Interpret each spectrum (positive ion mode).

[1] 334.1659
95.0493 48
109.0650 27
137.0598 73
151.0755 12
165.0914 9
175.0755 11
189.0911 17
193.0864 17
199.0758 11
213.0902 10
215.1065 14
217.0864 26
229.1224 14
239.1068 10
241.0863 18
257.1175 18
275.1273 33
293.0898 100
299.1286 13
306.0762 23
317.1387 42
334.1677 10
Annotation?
Best ion formula, uncertain: C18H24NO5+. Estimated probability 0.81. Retention 3.3 min.
Assigned peaks: 334.1677 = C18H24NO5+ precursor; 317.1387 = C18H21O5+ (loss of NH3); 299.1286 = C18H19O4+ (loss of H2O + NH3); 275.1273 = C16H19O4+ (loss of C2H5NO); 257.1175 = C16H17O3+ (loss of C2H7NO2); 241.0863 = C15H13O3+ (loss of C3H11NO2); 239.1068 = C16H15O2+ (loss of C2H9NO3); 229.1224 = C15H17O2+ (loss of C3H7NO3); 217.0864 = C13H13O3+ (loss of C5H11NO2); 215.1065 = C14H15O2+ (loss of C4H9NO3); 199.0758 = C13H11O2+ (loss of C5H13NO3); 193.0864 = C11H13O3+ (loss of C7H11NO2); 189.0911 = C12H13O2+ (loss of C6H11NO3); 175.0755 = C11H11O2+ (loss of C7H13NO3); 165.0914 = C10H13O2+ (loss of C8H11NO3); 151.0755 = C9H11O2+ (loss of C9H13NO3); 137.0598 = C8H9O2+ (loss of C10H15NO3); 109.0650 = C7H9O+; 95.0493 = C6H7O+

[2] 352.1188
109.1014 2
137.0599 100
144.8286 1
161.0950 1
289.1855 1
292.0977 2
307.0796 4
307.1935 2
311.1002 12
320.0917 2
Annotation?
Formula candidates: C20H18NO5+ (59% of fragment height). Retention 3.4 min.

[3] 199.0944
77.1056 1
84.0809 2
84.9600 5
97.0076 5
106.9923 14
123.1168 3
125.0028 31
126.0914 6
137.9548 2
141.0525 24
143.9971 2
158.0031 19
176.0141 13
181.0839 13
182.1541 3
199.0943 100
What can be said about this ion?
Best ion formula, uncertain: C8H16NaO4+. Retention 0.5 min.

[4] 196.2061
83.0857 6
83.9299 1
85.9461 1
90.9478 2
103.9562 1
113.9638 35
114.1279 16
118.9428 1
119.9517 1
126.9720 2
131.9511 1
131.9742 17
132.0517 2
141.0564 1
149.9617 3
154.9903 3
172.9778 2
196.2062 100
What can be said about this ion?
Composition C13H26N+; not identified further. Retention 2.8 min.

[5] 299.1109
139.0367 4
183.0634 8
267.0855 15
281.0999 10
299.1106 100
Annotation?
Likely formula C12H20O7 ([M+Na]+, ion C12H20NaO7+). Estimated probability 0.70. Retention 1.4 min.
Assigned peaks: 299.1106 = C12H20NaO7+ precursor; 281.0999 = C12H18NaO6+ (loss of H2O); 267.0855 = C11H16NaO6+ (loss of CH4O); 183.0634 = C7H12NaO4+ (loss of C5H8O3); 139.0367 = C5H8NaO3+ (loss of C7H12O4)

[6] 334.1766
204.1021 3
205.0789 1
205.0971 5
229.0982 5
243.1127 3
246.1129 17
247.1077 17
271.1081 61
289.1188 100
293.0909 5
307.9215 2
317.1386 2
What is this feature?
Likely formula C17H23N3O4 ([M+H]+, ion C17H24N3O4+). Estimated probability 0.79. Retention 3.4 min.
Assigned peaks: 289.1188 = C15H17N2O4+ (loss of C2H7N); 271.1081 = C15H15N2O3+ (loss of C2H9NO); 247.1077 = C13H15N2O3+ (loss of C4H9NO); 246.1129 = C14H16NO3+ (loss of C3H8N2O); 229.0982 = C13H13N2O2+ (loss of C4H11NO2); 205.0971 = C11H13N2O2+ (loss of C6H11NO2)

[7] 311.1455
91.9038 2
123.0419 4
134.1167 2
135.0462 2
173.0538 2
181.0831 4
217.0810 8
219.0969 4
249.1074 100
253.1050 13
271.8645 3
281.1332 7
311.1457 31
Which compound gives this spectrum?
Best ion formula, uncertain: C14H24NaO6+. This ion alone may not settle the call. Retention 2.3 min.

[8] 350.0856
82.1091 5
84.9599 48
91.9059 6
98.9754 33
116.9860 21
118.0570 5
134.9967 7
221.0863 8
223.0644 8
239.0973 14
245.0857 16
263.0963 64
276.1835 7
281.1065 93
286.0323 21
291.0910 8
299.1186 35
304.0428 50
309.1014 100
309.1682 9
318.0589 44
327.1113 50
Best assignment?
Losses from the precursor: CH4O to 318.0589, C2H6O to 304.0428. Retention 2.8 min.

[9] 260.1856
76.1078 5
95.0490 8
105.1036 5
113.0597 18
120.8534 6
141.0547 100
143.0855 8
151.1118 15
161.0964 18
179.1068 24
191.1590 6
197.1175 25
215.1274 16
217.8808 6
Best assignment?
Best ion formula, uncertain: C13H26NO4+. Estimated probability 0.79. Retention 2.1 min.
Assigned peaks: 215.1274 = C11H19O4+ (loss of C2H7N); 197.1175 = C11H17O3+ (loss of C2H9NO); 179.1068 = C11H15O2+ (loss of C2H11NO2); 161.0964 = C11H13O+ (loss of C2H13NO3); 151.1118 = C10H15O+ (loss of C3H11NO3); 143.0855 = C11H11+ (loss of C2H15NO4); 141.0547 = C7H9O3+ (loss of C6H17NO); 113.0597 = C6H9O2+ (loss of C7H17NO2); 95.0490 = C6H7O+ (loss of C7H19NO3)

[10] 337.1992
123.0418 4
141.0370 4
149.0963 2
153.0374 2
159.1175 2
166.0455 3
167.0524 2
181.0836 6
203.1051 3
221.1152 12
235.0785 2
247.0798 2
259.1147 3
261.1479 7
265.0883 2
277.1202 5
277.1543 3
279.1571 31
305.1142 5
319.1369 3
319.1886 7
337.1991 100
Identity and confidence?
Losses from the precursor: H2O to 319.1886. Fragments with one fitting formula: 159.1175 C12H15+, 149.0963 C10H13O+. Retention 3.4 min.

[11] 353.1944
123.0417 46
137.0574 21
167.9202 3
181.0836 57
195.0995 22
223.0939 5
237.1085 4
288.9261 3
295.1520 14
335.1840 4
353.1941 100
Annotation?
Best ion formula, uncertain: C17H30NaO6+. Estimated probability 0.74. Retention 3.0 min.
Assigned peaks: 353.1941 = C17H30NaO6+ precursor; 335.1840 = C17H28NaO5+ (loss of H2O); 295.1520 = C14H24NaO5+ (loss of C3H6O); 223.0939 = C10H16NaO4+ (loss of C7H14O2); 195.0995 = C9H16NaO3+ (loss of C8H14O3); 181.0836 = C8H14NaO3+ (loss of C9H16O3); 137.0574 = C6H10NaO2+; 123.0417 = C5H8NaO2+

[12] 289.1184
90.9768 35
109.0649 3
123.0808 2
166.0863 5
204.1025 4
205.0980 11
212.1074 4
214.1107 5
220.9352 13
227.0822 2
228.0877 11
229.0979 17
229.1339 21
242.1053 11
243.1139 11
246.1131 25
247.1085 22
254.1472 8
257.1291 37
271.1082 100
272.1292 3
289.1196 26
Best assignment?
Likely formula C15H16N2O4 ([M+H]+, ion C15H17N2O4+). Estimated probability 0.81. Retention 3.4 min.
Assigned peaks: 289.1196 = C15H17N2O4+ precursor; 271.1082 = C15H15N2O3+ (loss of H2O); 247.1085 = C13H15N2O3+ (loss of C2H2O); 246.1131 = C14H16NO3+ (loss of HNCO); 243.1139 = C14H15N2O2+ (loss of CH2O2); 242.1053 = C14H14N2O2+•; 229.0979 = C13H13N2O2+ (loss of C2H4O2); 205.0980 = C11H13N2O2+ (loss of C4H4O2); 204.1025 = C12H14NO2+ (loss of C3H3NO2); 166.0863 = C9H12NO2+ (loss of C6H5NO2)

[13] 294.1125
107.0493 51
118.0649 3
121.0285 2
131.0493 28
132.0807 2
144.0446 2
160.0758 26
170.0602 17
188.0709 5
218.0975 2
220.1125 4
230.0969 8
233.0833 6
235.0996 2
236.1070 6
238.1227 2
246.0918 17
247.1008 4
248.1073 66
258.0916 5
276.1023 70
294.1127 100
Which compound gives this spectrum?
Likely formula C18H15NO3 ([M+H]+, ion C18H16NO3+). Estimated probability 0.86. Retention 3.1 min.
Assigned peaks: 294.1127 = C18H16NO3+ precursor; 276.1023 = C18H14NO2+ (loss of H2O); 258.0916 = C18H12NO+ (loss of 2 H2O); 248.1073 = C17H14NO+ (loss of CH2O2); 246.0918 = C17H12NO+ (loss of CH4O2); 236.1070 = C16H14NO+ (loss of C2H2O2); 230.0969 = C17H12N+ (loss of CH2O2 + H2O); 220.1125 = C16H14N+ (loss of C2H2O3); 188.0709 = C11H10NO2+ (loss of C7H6O); 170.0602 = C11H8NO+ (loss of C7H8O2); 160.0758 = C10H10NO+ (loss of C8H6O2); 131.0493 = C9H7O+ (loss of C9H9NO2); 107.0493 = C7H7O+ (loss of C11H9NO2)

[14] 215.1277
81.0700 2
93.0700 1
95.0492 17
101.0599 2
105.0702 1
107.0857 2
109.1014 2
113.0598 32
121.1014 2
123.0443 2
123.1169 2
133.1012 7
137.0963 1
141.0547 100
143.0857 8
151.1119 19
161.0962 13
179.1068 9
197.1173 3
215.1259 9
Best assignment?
Best ion formula, uncertain: C11H19O4+. The call may need more than this one scan. Estimated probability 0.79. Retention 2.2 min.
Assigned peaks: 215.1259 = C11H19O4+ precursor; 179.1068 = C11H15O2+ (loss of 2 H2O); 161.0962 = C11H13O+ (loss of 3 H2O); 151.1119 = C10H15O+ (loss of CH2O2 + H2O); 143.0857 = C11H11+ (loss of H8O4); 141.0547 = C7H9O3+ (loss of C4H10O); 133.1012 = C10H13+ (loss of CH6O4); 113.0598 = C6H9O2+ (loss of C5H10O2); 95.0492 = C6H7O+ (loss of C5H12O3)

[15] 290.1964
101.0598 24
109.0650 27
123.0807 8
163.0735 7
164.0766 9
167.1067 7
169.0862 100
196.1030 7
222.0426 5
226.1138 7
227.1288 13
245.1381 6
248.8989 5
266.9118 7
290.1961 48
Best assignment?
Best ion formula, uncertain: C14H28NO5+. This ion alone may not settle the call. Retention 2.3 min.

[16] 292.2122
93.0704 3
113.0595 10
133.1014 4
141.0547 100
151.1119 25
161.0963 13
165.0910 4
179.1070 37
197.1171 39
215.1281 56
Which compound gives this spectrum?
Likely formula C14H26O5 ([M+NH4]+, ion C14H30NO5+). Estimated probability 0.89. Retention 2.4 min.
Assigned peaks: 215.1281 = C11H19O4+ (loss of C3H11NO); 197.1171 = C11H17O3+ (loss of C3H13NO2); 179.1070 = C11H15O2+ (loss of C3H15NO3); 161.0963 = C11H13O+ (loss of C3H17NO4); 151.1119 = C10H15O+ (loss of C4H15NO4); 141.0547 = C7H9O3+ (loss of C7H21NO2); 113.0595 = C6H9O2+ (loss of C8H21NO3)

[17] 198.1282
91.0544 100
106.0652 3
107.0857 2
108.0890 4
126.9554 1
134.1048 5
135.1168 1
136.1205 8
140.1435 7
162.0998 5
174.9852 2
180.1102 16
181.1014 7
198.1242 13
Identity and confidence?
Composition C14H16N+; not identified further. A better scan would help confirm this. Estimated probability 0.98. Retention 2.6 min.
Assigned peaks: 181.1014 = C14H13+ (loss of NH3); 91.0544 = C7H7+ (loss of C7H9N)

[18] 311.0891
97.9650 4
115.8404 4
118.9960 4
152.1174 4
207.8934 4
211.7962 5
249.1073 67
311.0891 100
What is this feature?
Best ion formula, uncertain: C13H20KO6+. This ion alone may not settle the call. Retention 2.4 min.

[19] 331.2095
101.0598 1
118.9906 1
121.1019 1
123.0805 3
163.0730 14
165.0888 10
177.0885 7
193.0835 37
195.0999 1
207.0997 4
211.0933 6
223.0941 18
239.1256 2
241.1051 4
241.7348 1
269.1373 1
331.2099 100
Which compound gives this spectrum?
Composition C15H32NaO6+; not identified further. This ion alone may not settle the call. Retention 3.0 min.

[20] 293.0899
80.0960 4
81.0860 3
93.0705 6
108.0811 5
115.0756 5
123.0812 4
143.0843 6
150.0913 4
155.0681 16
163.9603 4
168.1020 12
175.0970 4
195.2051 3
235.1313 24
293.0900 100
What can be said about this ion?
Fragments with one fitting formula: 123.0812 C8H11O+, 115.0756 C6H11O2+, 108.0811 C7H10N+, 93.0705 C7H9+. Retention 3.3 min.

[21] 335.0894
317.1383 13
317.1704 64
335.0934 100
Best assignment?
Best ion formula, uncertain: C18H16NaO5+. This ion alone may not settle the call. Retention 2.9 min.

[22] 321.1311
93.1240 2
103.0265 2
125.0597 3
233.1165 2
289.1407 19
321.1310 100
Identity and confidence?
Best ion formula, uncertain: C15H22NaO6+. Retention 2.9 min.

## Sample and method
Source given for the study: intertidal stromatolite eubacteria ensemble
Instrument: Q Exactive
Preparation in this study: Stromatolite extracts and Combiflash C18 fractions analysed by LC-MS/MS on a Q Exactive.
Setting: intertidal pool
Data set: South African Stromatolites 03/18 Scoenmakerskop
